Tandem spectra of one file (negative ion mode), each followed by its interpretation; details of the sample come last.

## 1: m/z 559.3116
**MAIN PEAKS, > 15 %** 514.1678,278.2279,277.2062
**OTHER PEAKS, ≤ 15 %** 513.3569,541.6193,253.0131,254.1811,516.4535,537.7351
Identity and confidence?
Tentative composition C28H47O11-. This scan alone may not settle the call. Much of the strong signal is not assigned to this ion. Elutes at 4893 s. CE 35.

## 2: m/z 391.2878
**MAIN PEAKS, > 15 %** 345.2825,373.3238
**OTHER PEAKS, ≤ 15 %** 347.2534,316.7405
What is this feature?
Mass differences fit CH2O2 to 345.2825. Candidate ion formulas, none certain: C21H43O4S- 0.22. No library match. Elutes at 4894 s. CE 35.

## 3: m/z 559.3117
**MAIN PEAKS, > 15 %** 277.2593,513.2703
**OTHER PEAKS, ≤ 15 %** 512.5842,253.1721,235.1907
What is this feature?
Mass differences fit C2H6O to 513.2703. Tentative composition C28H47O11-. This scan alone may not settle the call. Much of the strong signal is not assigned to this ion. Elutes at 4895 s. CE 35.

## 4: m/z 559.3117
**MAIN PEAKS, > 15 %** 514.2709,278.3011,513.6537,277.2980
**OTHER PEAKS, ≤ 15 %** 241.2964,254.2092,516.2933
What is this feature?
Tentative composition C28H47O11-. This scan alone may not settle the call. Much of the strong signal is not assigned to this ion. Elutes at 4896 s. CE 35.

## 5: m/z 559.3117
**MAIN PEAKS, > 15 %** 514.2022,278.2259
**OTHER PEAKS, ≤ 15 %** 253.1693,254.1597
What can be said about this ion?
Tentative composition C28H47O11-. This scan alone may not settle the call. Much of the strong signal is not assigned to this ion. Elutes at 4898 s. CE 35.

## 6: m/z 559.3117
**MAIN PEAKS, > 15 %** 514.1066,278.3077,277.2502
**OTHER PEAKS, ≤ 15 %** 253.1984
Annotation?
Tentative composition C28H47O11-. This scan alone may not settle the call. Much of the strong signal is not assigned to this ion. Elutes at 4901 s. CE 35.

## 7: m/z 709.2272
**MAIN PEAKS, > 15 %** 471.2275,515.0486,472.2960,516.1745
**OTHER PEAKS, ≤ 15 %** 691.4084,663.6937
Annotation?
Candidate ion formulas, none certain: C27H43N4O14P2- 0.17. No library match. Elutes at 4904 s. CE 35.

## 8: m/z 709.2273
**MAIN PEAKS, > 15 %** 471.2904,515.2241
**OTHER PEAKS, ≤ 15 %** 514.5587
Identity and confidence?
Candidate ion formulas, none certain: C33H42O15P- 0.48. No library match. Elutes at 4906 s. CE 35.

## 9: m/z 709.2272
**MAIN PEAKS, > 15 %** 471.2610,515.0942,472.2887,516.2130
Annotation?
Candidate ion formulas, none certain: C33H42O15P- 0.61. If right, neutral C33H43O15P, [M-H]-. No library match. Elutes at 4911 s. CE 35.

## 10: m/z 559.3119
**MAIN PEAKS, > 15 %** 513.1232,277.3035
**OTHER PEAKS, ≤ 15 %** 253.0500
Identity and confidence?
Tentative composition C28H47O11-. Much of the strong signal is not assigned to this ion. Elutes at 4912 s. CE 35.

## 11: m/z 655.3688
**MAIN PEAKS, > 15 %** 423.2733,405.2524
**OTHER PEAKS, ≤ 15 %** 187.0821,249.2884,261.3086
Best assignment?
Tentative composition C34H55O12-. This scan alone may not settle the call. Elutes at 4922 s. CE 35.

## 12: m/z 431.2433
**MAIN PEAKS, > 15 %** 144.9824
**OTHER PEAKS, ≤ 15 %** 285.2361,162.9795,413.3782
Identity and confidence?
The ion is C25H35O6-. This scan alone may not settle the call. Much of the strong signal is not assigned to this ion. Elutes at 4925 s. CE 35.

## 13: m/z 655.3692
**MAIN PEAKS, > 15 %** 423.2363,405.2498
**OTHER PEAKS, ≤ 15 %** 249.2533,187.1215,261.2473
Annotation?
Tentative composition C34H55O12-. This scan alone may not settle the call. Elutes at 4925 s. CE 35.

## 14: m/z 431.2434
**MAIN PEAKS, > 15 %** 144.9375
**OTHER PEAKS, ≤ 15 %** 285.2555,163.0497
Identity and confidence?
The ion is C25H35O6-. This scan alone may not settle the call. Much of the strong signal is not assigned to this ion. Elutes at 4926 s. CE 35.

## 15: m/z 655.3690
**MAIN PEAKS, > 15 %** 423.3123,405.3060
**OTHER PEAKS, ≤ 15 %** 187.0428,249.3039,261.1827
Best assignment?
Tentative composition C34H55O12-. This scan alone may not settle the call. Elutes at 4927 s. CE 35.

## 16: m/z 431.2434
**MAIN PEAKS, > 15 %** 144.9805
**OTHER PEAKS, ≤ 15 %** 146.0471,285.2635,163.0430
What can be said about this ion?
The ion is C25H35O6-. This scan alone may not settle the call. Much of the strong signal is not assigned to this ion. Elutes at 4928 s. CE 35.

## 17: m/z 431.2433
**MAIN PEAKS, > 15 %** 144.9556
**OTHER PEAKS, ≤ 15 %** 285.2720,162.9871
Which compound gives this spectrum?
The ion is C25H35O6-. This scan alone may not settle the call. Much of the strong signal is not assigned to this ion. Elutes at 4929 s. CE 35.

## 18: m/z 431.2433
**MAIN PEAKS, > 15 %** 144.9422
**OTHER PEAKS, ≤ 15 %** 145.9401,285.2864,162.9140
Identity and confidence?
The ion is C25H35O6-. This scan alone may not settle the call. Much of the strong signal is not assigned to this ion. Elutes at 4930 s. CE 35.

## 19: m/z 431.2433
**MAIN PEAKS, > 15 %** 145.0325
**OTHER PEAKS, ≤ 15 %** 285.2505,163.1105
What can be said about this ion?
Tentative composition C25H35O6-. Much of the strong signal is not assigned to this ion. Elutes at 4931 s. CE 35.

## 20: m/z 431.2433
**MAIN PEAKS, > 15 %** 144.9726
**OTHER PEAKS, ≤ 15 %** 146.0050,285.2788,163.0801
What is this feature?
The ion is C25H35O6-. This scan alone may not settle the call. Much of the strong signal is not assigned to this ion. Elutes at 4932 s. CE 35.

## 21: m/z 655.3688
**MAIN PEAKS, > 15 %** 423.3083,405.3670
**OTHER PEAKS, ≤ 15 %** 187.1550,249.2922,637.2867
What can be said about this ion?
Tentative composition C34H55O12-. This scan alone may not settle the call. Elutes at 4932 s. CE 35.

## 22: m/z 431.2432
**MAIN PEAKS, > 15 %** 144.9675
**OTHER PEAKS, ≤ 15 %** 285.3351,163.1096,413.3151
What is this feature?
The ion is C25H35O6-. This scan alone may not settle the call. Much of the strong signal is not assigned to this ion. Elutes at 4933 s. CE 35.

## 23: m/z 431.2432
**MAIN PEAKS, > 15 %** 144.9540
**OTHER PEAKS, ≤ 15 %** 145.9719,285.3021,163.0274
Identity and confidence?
The ion is C25H35O6-. This scan alone may not settle the call. Much of the strong signal is not assigned to this ion. Elutes at 4934 s. CE 35.

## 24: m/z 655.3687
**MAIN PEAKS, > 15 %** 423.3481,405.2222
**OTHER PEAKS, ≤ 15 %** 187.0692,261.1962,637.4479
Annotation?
Tentative composition C34H55O12-. This scan alone may not settle the call. Elutes at 4934 s. CE 35.

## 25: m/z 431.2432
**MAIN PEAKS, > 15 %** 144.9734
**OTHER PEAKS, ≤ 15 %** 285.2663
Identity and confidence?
The ion is C25H35O6-. This scan alone may not settle the call. Much of the strong signal is not assigned to this ion. Elutes at 4935 s. CE 35.

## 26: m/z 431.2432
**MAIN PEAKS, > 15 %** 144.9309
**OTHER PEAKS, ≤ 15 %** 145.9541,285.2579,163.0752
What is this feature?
The ion is C25H35O6-. This scan alone may not settle the call. Much of the strong signal is not assigned to this ion. Elutes at 4936 s. CE 35.

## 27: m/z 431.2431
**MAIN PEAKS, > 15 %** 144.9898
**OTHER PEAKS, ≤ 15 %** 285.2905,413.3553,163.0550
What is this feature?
The ion is C25H35O6-. This scan alone may not settle the call. Much of the strong signal is not assigned to this ion. Elutes at 4937 s. CE 35.

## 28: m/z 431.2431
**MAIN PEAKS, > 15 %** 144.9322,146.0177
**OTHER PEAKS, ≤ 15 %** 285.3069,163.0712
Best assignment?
The ion is C25H35O6-. This scan alone may not settle the call. Much of the strong signal is not assigned to this ion. Elutes at 4938 s. CE 35.

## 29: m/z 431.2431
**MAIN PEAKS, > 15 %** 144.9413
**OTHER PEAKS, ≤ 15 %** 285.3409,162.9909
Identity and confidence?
The ion is C25H35O6-. This scan alone may not settle the call. Much of the strong signal is not assigned to this ion. Elutes at 4939 s. CE 35.

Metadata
Listed for the study as a whole: Petroselinum crispum, blank sample
Acquired on: LTQ-FT (Thermo Fisher Scientific)
Run details: tissue: shoot; treatment: cultivation shelf grown; cultivar: Paramount; organism: Petroselinum crispum
Study: LC-MS analysis of parsley
